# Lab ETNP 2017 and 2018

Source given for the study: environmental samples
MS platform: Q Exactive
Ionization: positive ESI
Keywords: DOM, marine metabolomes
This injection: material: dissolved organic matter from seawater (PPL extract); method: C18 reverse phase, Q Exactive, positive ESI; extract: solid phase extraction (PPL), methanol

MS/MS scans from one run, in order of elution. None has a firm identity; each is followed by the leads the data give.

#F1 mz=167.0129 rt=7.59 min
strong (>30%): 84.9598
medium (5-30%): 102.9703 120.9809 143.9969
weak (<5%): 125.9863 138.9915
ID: Reads as inorganic or metal-containing ion. (p = 0.80)

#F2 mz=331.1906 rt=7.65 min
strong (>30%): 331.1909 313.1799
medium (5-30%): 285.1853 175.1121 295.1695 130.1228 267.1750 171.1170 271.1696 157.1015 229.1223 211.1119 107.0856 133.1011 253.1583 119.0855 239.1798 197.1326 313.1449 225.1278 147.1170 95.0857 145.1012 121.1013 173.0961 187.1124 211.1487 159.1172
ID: Ion C20H27O4+, likely [M+H]+ of C20H26O4; structure open. (p = 0.72).
Ranked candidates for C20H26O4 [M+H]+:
  Sarcostolide C, CC1=CC(=O)CC2=CC(OC2=O)C(C(C)C)CC(=O)C(C)=CCC1 26%
  CC1=CC(=O)CC(C)CC2OC(=O)C(C)=C3C(=O)CC(C)(CC1)C32 9%
  sarcophelegan D, CC1=CC=C(C(C)C)CCC2=CCCC(C)(OC2=O)C(=O)CC1=O 5%
  not listed 60%
Peak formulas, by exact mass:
  95.0857 = C7H11+
  107.0856 = C8H11+
  119.0855 = C9H11+
  121.1013 = C9H13+
  133.1011 = C10H13+
  145.1012 = C11H13+
  147.1170 = C11H15+
  157.1015 = C12H13+
  159.1172 = C12H15+
  171.1170 = C13H15+
  173.0961 = C12H13O+
  175.1121 = C12H15O+
  187.1124 = C13H15O+
  197.1326 = C15H17+
  211.1119 = C15H15O+
  211.1487 = C16H19+
  225.1278 = C16H17O+
  229.1223 = C15H17O2+
  239.1798 = C18H23+
  253.1583 = C18H21O+
  267.1750 = C19H23O+
  271.1696 = C18H23O2+
  285.1853 = C19H25O2+
  295.1695 = C20H23O2+
  313.1799 = C20H25O3+
  331.1909 = C20H27O4+ (precursor)

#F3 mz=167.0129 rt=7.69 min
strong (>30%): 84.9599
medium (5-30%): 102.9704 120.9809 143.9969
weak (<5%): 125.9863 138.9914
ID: Reads as inorganic or metal-containing ion. (p = 0.80)

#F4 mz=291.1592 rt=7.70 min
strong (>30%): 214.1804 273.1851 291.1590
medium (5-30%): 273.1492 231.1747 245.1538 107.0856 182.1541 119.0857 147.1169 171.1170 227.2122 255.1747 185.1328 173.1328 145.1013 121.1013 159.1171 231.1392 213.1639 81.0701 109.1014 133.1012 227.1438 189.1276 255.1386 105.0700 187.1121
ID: The ion is C17H23O4+.

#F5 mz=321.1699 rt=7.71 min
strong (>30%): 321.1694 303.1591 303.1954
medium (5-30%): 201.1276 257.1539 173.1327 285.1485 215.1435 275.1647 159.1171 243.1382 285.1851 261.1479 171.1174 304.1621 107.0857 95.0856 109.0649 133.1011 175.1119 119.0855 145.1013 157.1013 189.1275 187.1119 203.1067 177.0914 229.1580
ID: Ion C18H25O5+, likely [M+H]+ of C18H24O5; structure open. (p = 0.89).
Peak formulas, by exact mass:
  95.0856 = C7H11+
  107.0857 = C8H11+
  109.0649 = C7H9O+
  119.0855 = C9H11+
  133.1011 = C10H13+
  145.1013 = C11H13+
  157.1013 = C12H13+
  159.1171 = C12H15+
  171.1174 = C13H15+
  173.1327 = C13H17+
  175.1119 = C12H15O+
  177.0914 = C11H13O2+
  187.1119 = C13H15O+
  189.1275 = C13H17O+
  201.1276 = C14H17O+
  203.1067 = C13H15O2+
  215.1435 = C15H19O+
  229.1580 = C16H21O+
  243.1382 = C16H19O2+
  257.1539 = C17H21O2+
  261.1479 = C16H21O3+
  275.1647 = C17H23O3+
  285.1485 = C18H21O3+
  303.1591 = C18H23O4+
  321.1694 = C18H25O5+ (precursor)

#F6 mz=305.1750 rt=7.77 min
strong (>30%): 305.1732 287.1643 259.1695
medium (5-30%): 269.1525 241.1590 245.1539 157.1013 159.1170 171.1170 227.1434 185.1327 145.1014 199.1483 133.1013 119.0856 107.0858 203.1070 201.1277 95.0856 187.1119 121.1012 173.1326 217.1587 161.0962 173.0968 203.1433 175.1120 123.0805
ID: Neutral losses: H2O to 287.1643, CH2O2 to 259.1695, C2H4O2 to 245.1539, CH2O2 + H2O to 241.1590. Low-mass fragments fit 173.1326 C13H17+, 171.1170 C13H15+, 159.1170 C12H15+, 157.1013 C12H13+, 145.1014 C11H13+, 133.1013 C10H13+, 123.0805 C8H11O+, 121.1012 C9H13+, 119.0856 C9H11+, 107.0858 C8H11+, 95.0856 C7H11+.

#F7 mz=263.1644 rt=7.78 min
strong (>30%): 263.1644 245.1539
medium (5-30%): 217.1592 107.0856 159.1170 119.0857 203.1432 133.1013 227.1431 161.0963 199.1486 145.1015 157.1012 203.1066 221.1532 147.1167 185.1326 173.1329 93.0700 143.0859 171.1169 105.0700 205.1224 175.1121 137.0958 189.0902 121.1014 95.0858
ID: The ion is C16H23O3+. This scan alone may not settle the call. (p = 0.98).
Peak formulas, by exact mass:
  93.0700 = C7H9+
  95.0858 = C7H11+
  105.0700 = C8H9+
  107.0856 = C8H11+
  119.0857 = C9H11+
  121.1014 = C9H13+
  133.1013 = C10H13+
  137.0958 = C9H13O+
  143.0859 = C11H11+
  145.1015 = C11H13+
  147.1167 = C11H15+
  157.1012 = C12H13+
  159.1170 = C12H15+
  161.0963 = C11H13O+
  171.1169 = C13H15+
  173.1329 = C13H17+
  175.1121 = C12H15O+
  185.1326 = C14H17+
  199.1486 = C15H19+
  203.1066 = C13H15O2+
  203.1432 = C14H19O+
  205.1224 = C13H17O2+
  217.1592 = C15H21O+
  221.1532 = C14H21O2+
  227.1431 = C16H19O+
  245.1539 = C16H21O2+
  263.1644 = C16H23O3+ (precursor)

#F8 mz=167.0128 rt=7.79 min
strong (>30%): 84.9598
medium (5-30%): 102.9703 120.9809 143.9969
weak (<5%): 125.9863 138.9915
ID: Reads as inorganic or metal-containing ion. (p = 0.80)
